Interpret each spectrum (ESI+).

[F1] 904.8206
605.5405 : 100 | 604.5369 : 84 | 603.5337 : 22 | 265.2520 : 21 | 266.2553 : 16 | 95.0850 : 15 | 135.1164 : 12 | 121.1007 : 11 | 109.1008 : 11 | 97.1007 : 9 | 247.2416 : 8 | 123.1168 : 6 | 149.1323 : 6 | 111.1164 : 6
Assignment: Ion formula C57H108NO6+; adduct and structure open. What was isolated is the M+2 isotope of that ion. Observed at 28.4 min.

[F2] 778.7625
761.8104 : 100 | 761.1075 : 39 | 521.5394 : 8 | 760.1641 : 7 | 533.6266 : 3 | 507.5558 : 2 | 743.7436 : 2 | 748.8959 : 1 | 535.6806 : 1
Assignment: Ion formula probably C50H100NO4+. A better scan would help confirm this. Much of the strong signal is not assigned to this ion. Observed at 28.7 min.

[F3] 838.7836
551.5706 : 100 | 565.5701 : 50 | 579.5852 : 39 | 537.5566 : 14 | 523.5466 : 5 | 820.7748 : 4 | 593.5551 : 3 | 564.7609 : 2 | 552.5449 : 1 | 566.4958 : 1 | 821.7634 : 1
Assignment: Ion formula probably C52H104NO6+. Much of the strong signal is not assigned to this ion. Observed at 28.4 min.

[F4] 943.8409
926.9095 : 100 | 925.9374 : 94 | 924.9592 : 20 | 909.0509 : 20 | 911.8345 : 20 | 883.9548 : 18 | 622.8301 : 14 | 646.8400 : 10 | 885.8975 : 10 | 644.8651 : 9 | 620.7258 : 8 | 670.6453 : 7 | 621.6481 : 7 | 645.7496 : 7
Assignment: Ion formula probably C59H111N2O6+. This ion alone may not settle the call. Observed at 28.4 min.

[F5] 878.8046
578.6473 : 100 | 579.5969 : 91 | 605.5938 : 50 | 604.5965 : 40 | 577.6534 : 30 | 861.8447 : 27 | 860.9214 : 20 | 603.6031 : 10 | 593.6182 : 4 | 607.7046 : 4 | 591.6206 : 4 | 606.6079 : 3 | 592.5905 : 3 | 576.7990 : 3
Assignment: Ion formula C55H106NO6+; adduct and structure open. What was isolated is the M+2 isotope of that ion. Observed at 28.4 min.

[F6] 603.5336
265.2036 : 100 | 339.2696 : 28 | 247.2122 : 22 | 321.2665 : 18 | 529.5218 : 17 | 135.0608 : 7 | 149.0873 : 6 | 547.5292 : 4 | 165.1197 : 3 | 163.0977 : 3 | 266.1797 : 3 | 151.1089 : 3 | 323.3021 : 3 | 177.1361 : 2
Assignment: Ion formula C39H71O4+; adduct and structure open. A better scan would help confirm this. Much of the strong signal is not assigned to this ion. Observed at 28.4 min.

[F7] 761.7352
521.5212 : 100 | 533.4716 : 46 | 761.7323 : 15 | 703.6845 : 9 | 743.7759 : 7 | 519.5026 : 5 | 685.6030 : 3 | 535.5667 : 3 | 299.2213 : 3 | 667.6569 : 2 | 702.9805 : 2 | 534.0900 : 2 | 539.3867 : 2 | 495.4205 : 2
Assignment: Ion formula probably C50H97O4+. A better scan would help confirm this. Much of the strong signal is not assigned to this ion. Observed at 28.7 min.

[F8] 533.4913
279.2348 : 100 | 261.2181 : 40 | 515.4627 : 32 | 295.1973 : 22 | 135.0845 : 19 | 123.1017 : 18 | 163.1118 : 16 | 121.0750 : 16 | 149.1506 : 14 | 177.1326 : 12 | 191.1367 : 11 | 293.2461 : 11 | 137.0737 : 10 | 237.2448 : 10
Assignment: Ion formula probably C35H65O3+. A better scan would help confirm this. Much of the strong signal is not assigned to this ion. Observed at 28.5 min.

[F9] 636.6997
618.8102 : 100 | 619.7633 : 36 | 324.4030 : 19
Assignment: Reads as inorganic or metal-containing ion. A better scan would help confirm this. Observed at 28.6 min.

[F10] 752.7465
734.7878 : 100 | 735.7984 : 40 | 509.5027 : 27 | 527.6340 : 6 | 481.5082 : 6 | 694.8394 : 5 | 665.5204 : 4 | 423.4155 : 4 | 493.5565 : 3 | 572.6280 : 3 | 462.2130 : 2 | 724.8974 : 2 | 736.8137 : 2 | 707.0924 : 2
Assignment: Ion formula probably C48H98NO4+. A better scan would help confirm this. Observed at 28.7 min.

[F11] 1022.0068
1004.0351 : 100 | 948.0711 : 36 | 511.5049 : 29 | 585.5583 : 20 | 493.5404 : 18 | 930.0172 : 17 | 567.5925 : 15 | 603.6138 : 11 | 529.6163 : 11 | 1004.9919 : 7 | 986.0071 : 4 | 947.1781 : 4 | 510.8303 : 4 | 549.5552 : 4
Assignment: Ion formula probably C66H133O6+. A better scan would help confirm this. Much of the strong signal is not assigned to this ion. Observed at 28.9 min.

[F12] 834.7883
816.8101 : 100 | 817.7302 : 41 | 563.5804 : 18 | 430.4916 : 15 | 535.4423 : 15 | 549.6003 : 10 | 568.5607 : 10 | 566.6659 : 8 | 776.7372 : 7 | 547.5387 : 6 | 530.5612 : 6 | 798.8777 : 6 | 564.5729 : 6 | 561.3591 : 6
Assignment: Ion formula probably C53H104NO5+. Observed at 28.8 min.

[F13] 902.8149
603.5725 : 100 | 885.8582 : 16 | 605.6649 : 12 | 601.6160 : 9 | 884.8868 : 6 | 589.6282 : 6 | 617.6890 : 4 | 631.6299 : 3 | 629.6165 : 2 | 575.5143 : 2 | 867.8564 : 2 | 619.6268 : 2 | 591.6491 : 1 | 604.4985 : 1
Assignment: Ion formula probably C57H108NO6+. Observed at 28.8 min.

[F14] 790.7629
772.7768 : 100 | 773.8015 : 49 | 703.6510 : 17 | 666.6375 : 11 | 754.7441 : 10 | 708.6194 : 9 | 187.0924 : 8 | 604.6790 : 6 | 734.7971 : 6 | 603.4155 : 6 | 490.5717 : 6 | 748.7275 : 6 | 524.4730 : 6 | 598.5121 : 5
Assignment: Ion formula probably C51H100NO4+. A better scan would help confirm this. Observed at 28.5 min.

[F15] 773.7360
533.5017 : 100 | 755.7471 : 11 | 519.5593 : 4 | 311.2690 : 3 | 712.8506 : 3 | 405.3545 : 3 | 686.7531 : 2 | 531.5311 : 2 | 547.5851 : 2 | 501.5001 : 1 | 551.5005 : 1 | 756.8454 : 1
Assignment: Ion formula probably C51H97O4+. This ion alone may not settle the call. Much of the strong signal is not assigned to this ion. Observed at 28.5 min.

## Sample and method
Source given for the study: soil microbial community
MS platform: LTQ Orbitrap Velos Pro
Study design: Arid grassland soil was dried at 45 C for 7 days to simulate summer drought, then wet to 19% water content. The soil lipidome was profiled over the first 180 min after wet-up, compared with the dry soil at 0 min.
Run details: material: arid grassland soil; treatment: rewetting with water to 19% gravimetric water; time: 10 min after wet-up; method: LC-MS/MS positive mode, reversed-phase lipidomics
Project: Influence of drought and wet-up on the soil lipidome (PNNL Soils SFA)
Keywords: soil lipidomics, drought, wet-up
Accession: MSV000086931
